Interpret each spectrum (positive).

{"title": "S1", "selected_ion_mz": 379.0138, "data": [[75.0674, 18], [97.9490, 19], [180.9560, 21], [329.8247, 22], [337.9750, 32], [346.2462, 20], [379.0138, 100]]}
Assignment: Likely inorganic or metal-containing ion. Observed at 22.3 min. Collision energy 21.

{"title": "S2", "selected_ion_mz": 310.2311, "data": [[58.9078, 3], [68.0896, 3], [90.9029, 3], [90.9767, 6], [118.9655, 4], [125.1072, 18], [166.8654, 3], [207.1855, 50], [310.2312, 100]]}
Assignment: Best ion formula, uncertain: C17H32N3S+. Observed at 22.3 min. Collision energy 21.
Peak formulas, by exact mass: 125.1072: C7H13N2+ | 207.1855: C13H23N2+ | 310.2312: precursor
Structure candidates for C17H31N3S [M+H]+, most likely first: N,N'-dicyclohexylthiomorpholine-4-carboximidamide, C1CCC(N=C(NC2CCCCC2)N2CCSCC2)CC1: 0.46 | not listed: 0.54

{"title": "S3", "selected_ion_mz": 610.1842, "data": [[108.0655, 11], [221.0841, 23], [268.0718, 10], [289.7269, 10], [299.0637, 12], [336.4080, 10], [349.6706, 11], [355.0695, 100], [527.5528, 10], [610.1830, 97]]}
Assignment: Likely siloxane background ion. This scan alone may not settle the call. Observed at 22.3 min. Collision energy 21.

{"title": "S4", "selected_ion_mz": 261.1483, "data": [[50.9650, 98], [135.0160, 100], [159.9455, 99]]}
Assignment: The ion is C16H21O3+. Another ion of the same compound would help confirm this. Observed at 22.3 min. Collision energy 21.

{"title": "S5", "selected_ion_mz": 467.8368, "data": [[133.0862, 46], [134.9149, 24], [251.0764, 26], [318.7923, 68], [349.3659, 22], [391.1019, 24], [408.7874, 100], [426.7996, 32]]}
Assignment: Likely inorganic or metal-containing ion. Observed at 22.3 min. Collision energy 21.

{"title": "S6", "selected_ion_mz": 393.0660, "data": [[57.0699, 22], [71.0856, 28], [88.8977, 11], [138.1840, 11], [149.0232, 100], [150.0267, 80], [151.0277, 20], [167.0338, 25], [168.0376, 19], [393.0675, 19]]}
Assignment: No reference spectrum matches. No formula scored well. The spectrum may be mixed. Observed at 22.3 min. Collision energy 21.

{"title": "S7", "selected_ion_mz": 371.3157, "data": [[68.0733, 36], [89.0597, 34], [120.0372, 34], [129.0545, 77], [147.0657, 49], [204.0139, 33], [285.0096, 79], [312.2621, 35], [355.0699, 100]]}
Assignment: Likely siloxane background ion. This scan alone may not settle the call. Observed at 22.3 min. Collision energy 21.

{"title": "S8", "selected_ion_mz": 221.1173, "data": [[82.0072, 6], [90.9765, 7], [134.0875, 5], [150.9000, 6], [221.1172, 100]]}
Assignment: Best ion formula, uncertain: C13H17O3+. This scan alone may not settle the call. Observed at 22.3 min. Collision energy 21.

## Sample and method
Organism: Homo sapiens; human cytomegalovirus
Acquired on: Thermo Orbitrap Exploris 240
Method: positive mode, reversed phase C18
Material: cultured primary fibroblast cells
Dose: 100 ug/mL
Time: 72 hours post infection
Treatment: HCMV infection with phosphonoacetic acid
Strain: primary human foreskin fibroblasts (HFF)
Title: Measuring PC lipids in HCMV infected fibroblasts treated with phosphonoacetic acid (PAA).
